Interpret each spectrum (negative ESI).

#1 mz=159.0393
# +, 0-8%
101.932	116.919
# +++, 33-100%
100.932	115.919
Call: Reads as inorganic or metal-containing ion. The spectrum may be mixed. Retention time: 1.8 min. Collision energy 21.5.

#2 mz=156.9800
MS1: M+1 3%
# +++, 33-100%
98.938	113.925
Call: Reads as inorganic or metal-containing ion. Retention time: 1.8 min. Collision energy 21.5.

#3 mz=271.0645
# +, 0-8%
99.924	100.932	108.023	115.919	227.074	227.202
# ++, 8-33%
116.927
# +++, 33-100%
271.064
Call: Reads as inorganic or metal-containing ion. Retention time: 1.9 min. Collision energy 21.5.

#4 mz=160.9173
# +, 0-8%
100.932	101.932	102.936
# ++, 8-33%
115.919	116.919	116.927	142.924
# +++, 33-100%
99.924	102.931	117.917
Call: Reads as inorganic or metal-containing ion. The spectrum may be mixed. Retention time: 1.9 min. Collision energy 21.5.

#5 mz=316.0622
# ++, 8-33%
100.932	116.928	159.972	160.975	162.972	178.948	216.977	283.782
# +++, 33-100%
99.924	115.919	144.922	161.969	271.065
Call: Reads as inorganic or metal-containing ion. Retention time: 1.9 min. Collision energy 21.5.

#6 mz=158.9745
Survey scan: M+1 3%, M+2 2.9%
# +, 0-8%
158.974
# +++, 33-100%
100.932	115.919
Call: Reads as inorganic or metal-containing ion. Retention time: 1.9 min. Collision energy 21.5.

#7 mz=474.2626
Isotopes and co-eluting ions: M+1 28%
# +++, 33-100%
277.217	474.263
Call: A weak lead: LPE 18:3, C23H42NO7P, [M-H]-. Retention time: 1.9 min. Collision energy 21.5.
Annotated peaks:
474.263: C23H41NO7P- (precursor)
277.217: C18H29O2- (loss of C5H12NO5P)

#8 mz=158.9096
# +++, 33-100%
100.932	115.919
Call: Reads as inorganic or metal-containing ion. The spectrum may be mixed. Retention time: 1.9 min. Collision energy 21.5.

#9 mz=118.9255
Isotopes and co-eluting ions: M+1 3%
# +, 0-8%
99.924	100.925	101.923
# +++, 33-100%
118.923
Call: Reads as inorganic or metal-containing ion. Retention time: 1.9 min. Collision energy 21.5.

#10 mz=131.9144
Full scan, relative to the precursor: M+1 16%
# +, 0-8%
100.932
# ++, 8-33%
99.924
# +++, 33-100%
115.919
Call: Reads as inorganic or metal-containing ion. A better scan would help confirm this. Retention time: 1.9 min. Collision energy 21.5.

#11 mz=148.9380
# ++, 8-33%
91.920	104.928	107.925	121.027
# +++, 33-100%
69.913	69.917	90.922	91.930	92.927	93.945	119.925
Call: Reads as inorganic or metal-containing ion. The spectrum may be mixed. Retention time: 1.9 min. Collision energy 21.5.

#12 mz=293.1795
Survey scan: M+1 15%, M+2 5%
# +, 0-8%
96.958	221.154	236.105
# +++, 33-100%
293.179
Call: Likely Myristyl sulfate, CCCCCCCCCCCCCCOS(=O)(=O)O or a close isomer (C14H30O4S, [M-H]-). Retention time: 1.9 min. Collision energy 21.5.

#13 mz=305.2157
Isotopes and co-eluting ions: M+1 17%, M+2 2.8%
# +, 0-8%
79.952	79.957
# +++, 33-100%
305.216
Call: Tentatively 1-Hexadecanesulfonic acid, CCCCCCCCCCCCCCCCS(=O)(=O)O or a related isomer (C16H34O3S, [M-H]-). A better scan would help confirm this. Retention time: 1.9 min. Collision energy 21.5.
Candidates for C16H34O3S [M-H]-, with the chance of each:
1-Hexadecanesulfonic acid, CCCCCCCCCCCCCCCCS(=O)(=O)O: 0.50
hexadecane-5-sulfonic acid, CCCCCCCCCCCC(CCCC)S(=O)(=O)O: 0.05
other: 0.45

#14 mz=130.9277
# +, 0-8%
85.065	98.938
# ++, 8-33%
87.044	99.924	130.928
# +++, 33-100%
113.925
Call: Reads as inorganic or metal-containing ion. Retention time: 1.9 min. Collision energy 21.5.

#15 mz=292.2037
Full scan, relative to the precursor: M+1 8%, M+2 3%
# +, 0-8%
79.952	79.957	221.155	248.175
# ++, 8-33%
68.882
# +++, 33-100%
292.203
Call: Ion formula probably C15H31O3S-. What was isolated is the M+1 isotope of that ion. Retention time: 1.9 min. Collision energy 21.5.

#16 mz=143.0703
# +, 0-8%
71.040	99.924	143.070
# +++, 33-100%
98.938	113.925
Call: Reads as inorganic or metal-containing ion. The spectrum may be mixed. Retention time: 1.9 min. Collision energy 21.5.

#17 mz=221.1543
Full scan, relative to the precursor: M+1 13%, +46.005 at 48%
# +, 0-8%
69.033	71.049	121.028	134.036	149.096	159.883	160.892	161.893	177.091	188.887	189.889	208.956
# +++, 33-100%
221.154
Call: Reads as inorganic or metal-containing ion. A better scan would help confirm this. Retention time: 1.9 min. Collision energy 21.5.

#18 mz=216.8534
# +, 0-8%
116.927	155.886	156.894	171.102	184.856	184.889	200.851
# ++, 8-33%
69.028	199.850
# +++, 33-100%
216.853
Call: Reads as inorganic or metal-containing ion. Retention time: 1.9 min. Collision energy 21.5.

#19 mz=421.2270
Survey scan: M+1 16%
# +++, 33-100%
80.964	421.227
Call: Ion formula probably C20H37O7S-. Retention time: 2.0 min. Collision energy 21.5.

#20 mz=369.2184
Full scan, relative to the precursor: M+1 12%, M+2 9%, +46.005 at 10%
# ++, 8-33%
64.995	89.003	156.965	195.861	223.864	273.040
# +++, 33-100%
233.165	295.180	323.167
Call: Ion formula probably C22H29N2O3-. A better scan would help confirm this. Retention time: 2.0 min. Collision energy 21.5.

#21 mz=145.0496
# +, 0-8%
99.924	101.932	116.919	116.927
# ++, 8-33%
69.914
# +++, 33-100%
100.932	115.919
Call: Reads as inorganic or metal-containing ion. The spectrum may be mixed. Retention time: 2.0 min. Collision energy 21.5.

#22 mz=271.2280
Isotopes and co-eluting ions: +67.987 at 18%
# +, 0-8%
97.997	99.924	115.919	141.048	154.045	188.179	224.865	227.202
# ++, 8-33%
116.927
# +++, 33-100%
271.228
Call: Reads as inorganic or metal-containing ion. Retention time: 2.0 min. Collision energy 21.5.

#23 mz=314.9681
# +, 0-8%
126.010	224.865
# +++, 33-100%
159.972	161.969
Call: Composition C13H8Cl3N2O-; not identified further. What was isolated is the M+2 isotope of that ion. The spectrum may be mixed. Retention time: 2.0 min. Collision energy 21.5.

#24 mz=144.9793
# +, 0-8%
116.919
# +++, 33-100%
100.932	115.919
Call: Reads as inorganic or metal-containing ion. The spectrum may be mixed. Retention time: 2.0 min. Collision energy 21.5.

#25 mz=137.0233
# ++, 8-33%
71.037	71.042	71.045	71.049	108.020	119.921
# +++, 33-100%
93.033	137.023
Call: Losses from the precursor: CO2 to 93.033. The spectrum may be mixed. Retention time: 2.0 min. Collision energy 21.5.

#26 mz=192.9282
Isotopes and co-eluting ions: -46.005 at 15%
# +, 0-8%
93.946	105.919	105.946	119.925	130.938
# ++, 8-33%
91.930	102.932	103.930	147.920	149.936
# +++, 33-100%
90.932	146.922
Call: Reads as inorganic or metal-containing ion. Retention time: 2.0 min. Collision energy 21.5.

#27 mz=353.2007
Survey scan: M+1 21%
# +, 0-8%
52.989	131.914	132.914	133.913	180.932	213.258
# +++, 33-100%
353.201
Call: Ion formula probably C16H33O6S-. This ion alone may not settle the call. Retention time: 2.0 min. Collision energy 21.5.

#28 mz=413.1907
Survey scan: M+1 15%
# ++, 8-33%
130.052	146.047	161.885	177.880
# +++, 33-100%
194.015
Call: Ion formula probably C23H29N2O3S-. Retention time: 2.0 min. Collision energy 21.5.
Annotated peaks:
194.015: C8H6N2O2S-•
Candidates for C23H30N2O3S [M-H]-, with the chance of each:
Cc1ccc2nc(S(=O)(=O)Cc3cc(C(C)(C)C)c(O)c(C(C)(C)C)c3)[nH]c2c1 (in silico): 0.15
other: 0.85

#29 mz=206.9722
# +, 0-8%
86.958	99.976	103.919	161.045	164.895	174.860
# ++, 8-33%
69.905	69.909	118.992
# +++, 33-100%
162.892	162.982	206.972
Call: Reads as inorganic or metal-containing ion. Retention time: 2.0 min. Collision energy 21.5.

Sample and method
Species: Solanum lycopersicum
Instrument: Thermo Q Exactive Plus Orbitrap
Treatment: control (no waterlogging)
Material: roots
Extract: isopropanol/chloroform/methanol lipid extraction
Method: C30 reversed phase, negative mode
Strain: Moneymaker
Title: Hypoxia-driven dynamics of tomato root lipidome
